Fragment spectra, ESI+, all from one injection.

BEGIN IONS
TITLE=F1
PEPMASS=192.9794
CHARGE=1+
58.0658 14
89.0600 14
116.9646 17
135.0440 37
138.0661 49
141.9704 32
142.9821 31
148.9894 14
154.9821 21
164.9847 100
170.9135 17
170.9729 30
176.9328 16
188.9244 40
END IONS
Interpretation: Likely inorganic or metal-containing ion. Observed at 854 s.

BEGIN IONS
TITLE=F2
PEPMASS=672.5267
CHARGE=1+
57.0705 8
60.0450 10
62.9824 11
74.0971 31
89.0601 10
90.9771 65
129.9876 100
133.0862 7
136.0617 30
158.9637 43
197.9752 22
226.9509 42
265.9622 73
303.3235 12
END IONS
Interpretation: Small ions: 136.0617 C5H6N5+, 133.0862 C6H13O3+, 89.0601 C4H9O2+, 74.0971 C4H12N+. Observed at 799 s.

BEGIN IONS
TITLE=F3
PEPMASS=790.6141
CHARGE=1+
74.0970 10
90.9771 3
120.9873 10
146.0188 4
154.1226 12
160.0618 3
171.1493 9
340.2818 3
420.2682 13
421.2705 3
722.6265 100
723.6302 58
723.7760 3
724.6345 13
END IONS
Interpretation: Small ions: 171.1493 C9H19N2O+, 154.1226 C9H16NO+, 74.0970 C4H12N+. Observed at 807 s.

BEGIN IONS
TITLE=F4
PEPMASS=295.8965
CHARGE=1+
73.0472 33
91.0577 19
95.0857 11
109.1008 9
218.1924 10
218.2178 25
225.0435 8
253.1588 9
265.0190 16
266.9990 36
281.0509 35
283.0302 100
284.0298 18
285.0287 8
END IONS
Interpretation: Likely inorganic or metal-containing ion. This scan alone may not settle the call. Observed at 862 s.

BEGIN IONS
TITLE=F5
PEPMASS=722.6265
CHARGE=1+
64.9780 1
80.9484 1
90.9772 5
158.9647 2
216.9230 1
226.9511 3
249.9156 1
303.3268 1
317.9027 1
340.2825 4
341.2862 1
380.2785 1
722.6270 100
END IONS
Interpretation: Tentative composition C42H85NNaO6+. This ion alone may not settle the call. Observed at 814 s.

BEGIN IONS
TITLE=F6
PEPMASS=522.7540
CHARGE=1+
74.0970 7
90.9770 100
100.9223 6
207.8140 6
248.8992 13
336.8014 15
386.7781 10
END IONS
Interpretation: Likely inorganic or metal-containing ion. Observed at 821 s.

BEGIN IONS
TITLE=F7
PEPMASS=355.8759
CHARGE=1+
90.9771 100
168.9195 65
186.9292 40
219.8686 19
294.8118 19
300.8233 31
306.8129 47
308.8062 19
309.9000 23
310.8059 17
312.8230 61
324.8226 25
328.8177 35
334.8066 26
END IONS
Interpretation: Likely inorganic or metal-containing ion. Observed at 819 s.

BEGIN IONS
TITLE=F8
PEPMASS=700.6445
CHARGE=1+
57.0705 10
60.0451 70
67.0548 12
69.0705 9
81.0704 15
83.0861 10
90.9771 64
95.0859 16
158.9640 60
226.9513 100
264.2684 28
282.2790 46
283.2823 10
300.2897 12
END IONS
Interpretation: The ion is C42H86NO6+. This ion alone may not settle the call. Much of the strong signal is not assigned to this ion. Observed at 804 s.

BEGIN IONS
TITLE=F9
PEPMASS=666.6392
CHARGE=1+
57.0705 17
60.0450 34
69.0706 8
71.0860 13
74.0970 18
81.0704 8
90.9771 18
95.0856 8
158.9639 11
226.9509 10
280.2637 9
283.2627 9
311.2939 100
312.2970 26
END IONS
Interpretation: Tentative composition C42H84NO4+. Observed at 811 s.

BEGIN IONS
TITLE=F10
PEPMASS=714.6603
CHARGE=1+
57.0706 15 C4H9+
60.0451 100 C2H6NO+
67.0549 16 C5H7+
69.0705 15 C5H9+
71.0861 12 C5H11+
81.0704 21 C6H9+
83.0860 14 C6H11+
86.0605 12 C4H8NO+
95.0859 23 C7H11+
252.2690 11 C17H34N+
264.2683 38 C18H34N+
282.2790 55 C18H36NO+
300.2896 16 C18H38NO2+
696.6510 14 C43H86NO5+
END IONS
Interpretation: A weak lead: Cer 43:0;O5, C43H87NO6, [M+H]+. Observed at 797 s.

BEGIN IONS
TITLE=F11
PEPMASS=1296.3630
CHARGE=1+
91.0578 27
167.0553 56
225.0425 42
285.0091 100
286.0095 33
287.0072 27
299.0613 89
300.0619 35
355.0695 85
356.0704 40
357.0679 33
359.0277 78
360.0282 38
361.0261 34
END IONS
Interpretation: Likely siloxane background ion. Observed at 802 s.

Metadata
Acquired on: Q Exactive HF
Run type: blank
Study: Tuebingen Forest Soil Meta-Metabolome
MassIVE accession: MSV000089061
